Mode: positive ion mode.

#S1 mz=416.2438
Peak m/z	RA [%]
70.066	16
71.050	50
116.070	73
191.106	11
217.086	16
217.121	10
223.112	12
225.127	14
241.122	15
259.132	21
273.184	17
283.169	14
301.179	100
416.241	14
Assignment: C24H34NO5+; most likely C24H33NO5 as [M+H]+. No structure assigned.
Peak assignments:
m/z 70.066 C4H8N+
m/z 71.050 C4H7O+
m/z 116.070 C5H10NO2+
m/z 191.106 C12H15O2+
m/z 217.086 C13H13O3+ (loss of C11H21NO2)
m/z 223.112 C16H15O+ (loss of C8H19NO4)
m/z 225.127 C16H17O+ (loss of C8H17NO4)
m/z 241.122 C16H17O2+ (loss of C8H17NO3)
m/z 259.132 C16H19O3+ (loss of C8H15NO2)
m/z 273.184 C18H25O2+ (loss of C6H9NO3)
m/z 283.169 C19H23O2+ (loss of C5H11NO3)
m/z 301.179 C19H25O3+ (loss of C5H9NO2)
m/z 416.241 C24H34NO5+ (precursor)

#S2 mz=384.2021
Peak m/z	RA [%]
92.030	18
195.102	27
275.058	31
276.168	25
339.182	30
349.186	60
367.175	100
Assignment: Mass differences fit NH3 to 367.175, CH3NO to 339.182. No formula scored well. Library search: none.

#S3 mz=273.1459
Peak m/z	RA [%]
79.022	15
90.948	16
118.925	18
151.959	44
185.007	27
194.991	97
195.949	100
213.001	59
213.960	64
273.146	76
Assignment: Ion formula C15H22NaO3+; adduct and structure open. Another ion of the same compound would help confirm this. Some main peaks are unassigned, so the spectrum may be mixed.

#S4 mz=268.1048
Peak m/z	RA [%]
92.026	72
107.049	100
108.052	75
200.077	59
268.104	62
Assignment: Ion formula C17H15O3+; adduct and structure open. The selected precursor is its M+1 isotope peak.

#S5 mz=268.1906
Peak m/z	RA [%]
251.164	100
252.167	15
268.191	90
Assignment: Ion formula C15H26NO3+; adduct and structure open. Another ion of the same compound would help confirm this.
Peak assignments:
m/z 251.164 C15H23O3+ (loss of NH3)
m/z 268.191 C15H26NO3+ (precursor)

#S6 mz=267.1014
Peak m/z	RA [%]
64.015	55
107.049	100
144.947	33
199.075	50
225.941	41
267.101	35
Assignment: Best ion formula, uncertain: C17H15O3+.
Peak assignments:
m/z 107.049 C7H7O+ (loss of C10H8O2)
m/z 199.075 C13H11O2+ (loss of C4H4O)
m/z 267.101 C17H15O3+ (precursor)

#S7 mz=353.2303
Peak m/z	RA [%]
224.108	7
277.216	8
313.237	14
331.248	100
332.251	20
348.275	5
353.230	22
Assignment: Best ion formula, uncertain: C18H34NaO5+. Another ion of the same compound would help confirm this. Some main peaks are unassigned, so the spectrum may be mixed.

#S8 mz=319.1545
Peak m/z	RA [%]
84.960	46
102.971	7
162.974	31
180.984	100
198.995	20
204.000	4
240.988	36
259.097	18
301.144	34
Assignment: Best ion formula, uncertain: C18H23O5+. The call may need more than this one scan. Some main peaks are unassigned, so the spectrum may be mixed.

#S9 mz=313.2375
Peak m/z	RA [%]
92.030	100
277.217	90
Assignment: Ion formula C18H33O4+; adduct and structure open. This scan alone may not settle the call. Some main peaks are unassigned, so the spectrum may be mixed.

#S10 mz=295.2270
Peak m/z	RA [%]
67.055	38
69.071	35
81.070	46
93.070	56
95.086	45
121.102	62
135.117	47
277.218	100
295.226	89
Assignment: C18H31O3+; most likely C18H30O3 as [M+H]+. No structure assigned.
Peak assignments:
m/z 67.055 C5H7+
m/z 69.071 C5H9+
m/z 81.070 C6H9+
m/z 93.070 C7H9+
m/z 95.086 C7H11+
m/z 121.102 C9H13+ (loss of C9H18O3)
m/z 135.117 C10H15+ (loss of C8H16O3)
m/z 295.226 C18H31O3+ (precursor)

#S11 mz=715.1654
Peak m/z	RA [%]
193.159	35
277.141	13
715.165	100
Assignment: Best ion formula, uncertain: C37H31O15+. This scan alone may not settle the call.

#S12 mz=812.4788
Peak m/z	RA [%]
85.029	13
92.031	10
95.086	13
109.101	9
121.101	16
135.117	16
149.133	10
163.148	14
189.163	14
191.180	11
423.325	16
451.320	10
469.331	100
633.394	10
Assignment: [M+NH4]+ of C42H66O14; probably CC1CCC2(C(=O)OC3OC(CO)C(O)C(O)C3O)CCC3(C(=O)O)C(=CCC4C5(C)CCC(OC6OC(C)C(O)C(O)C6O)C(C)(C)C5CCC43C)C2C1C or a near isomer. Class: Prenol lipids.
Peak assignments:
m/z 85.029 C4H5O2+
m/z 95.086 C7H11+
m/z 109.101 C8H13+
m/z 121.101 C9H13+
m/z 135.117 C10H15+
m/z 149.133 C11H17+
m/z 163.148 C12H19+
m/z 189.163 C14H21+
m/z 191.180 C14H23+
m/z 423.325 C29H43O2+
m/z 451.320 C30H43O3+
m/z 469.331 C30H45O4+

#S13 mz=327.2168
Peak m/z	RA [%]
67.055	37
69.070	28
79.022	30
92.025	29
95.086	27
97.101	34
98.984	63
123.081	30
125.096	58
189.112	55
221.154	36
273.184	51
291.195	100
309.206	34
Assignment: Best ion formula, uncertain: C18H31O5+.
Peak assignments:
m/z 67.055 C5H7+
m/z 69.070 C5H9+
m/z 92.025 C6H4O+•
m/z 95.086 C7H11+
m/z 97.101 C7H13+
m/z 123.081 C8H11O+
m/z 125.096 C8H13O+
m/z 189.112 C9H17O4+ (loss of C9H14O)
m/z 221.154 C14H21O2+ (loss of C4H10O3)
m/z 273.184 C18H25O2+ (loss of 3 H2O)
m/z 291.195 C18H27O3+ (loss of 2 H2O)
m/z 309.206 C18H29O4+ (loss of H2O)

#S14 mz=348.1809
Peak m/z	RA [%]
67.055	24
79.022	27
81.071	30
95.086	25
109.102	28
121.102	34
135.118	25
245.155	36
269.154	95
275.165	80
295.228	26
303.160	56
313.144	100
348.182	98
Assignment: Best ion formula, uncertain: C19H26NO5+. This scan alone may not settle the call.
Peak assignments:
m/z 67.055 C5H7+
m/z 81.071 C6H9+
m/z 95.086 C7H11+
m/z 109.102 C8H13+
m/z 121.102 C9H13+
m/z 135.118 C10H15+
m/z 269.154 C18H21O2+ (loss of CH5NO3)
m/z 275.165 C17H23O3+ (loss of C2H3NO2)
m/z 303.160 C18H23O4+ (loss of CH3NO)
m/z 313.144 C19H21O4+ (loss of H2O + NH3)
m/z 348.182 C19H26NO5+ (precursor)

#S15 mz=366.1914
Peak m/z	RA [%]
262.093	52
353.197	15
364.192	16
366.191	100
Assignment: Best ion formula, uncertain: C19H28NO6+. This scan alone may not settle the call.
